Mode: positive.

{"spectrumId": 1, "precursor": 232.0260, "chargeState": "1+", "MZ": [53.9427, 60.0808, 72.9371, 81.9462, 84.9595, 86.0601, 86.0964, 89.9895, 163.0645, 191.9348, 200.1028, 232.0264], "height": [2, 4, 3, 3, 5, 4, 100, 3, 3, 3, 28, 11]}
Reads as inorganic or metal-containing ion. This scan alone may not settle the call. RT = 0.4 min

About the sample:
Sample origin: Mus musculus
Acquired on: Q Exactive
Preparation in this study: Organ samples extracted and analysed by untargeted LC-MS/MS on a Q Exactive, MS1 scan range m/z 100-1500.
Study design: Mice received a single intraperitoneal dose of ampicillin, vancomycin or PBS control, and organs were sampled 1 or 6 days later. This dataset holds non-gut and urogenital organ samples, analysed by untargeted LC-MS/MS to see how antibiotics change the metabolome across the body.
Sample: sex: female; material: lung
Dataset: ABX 3D Mouse Plates 22-28
Keywords: 3DMouse
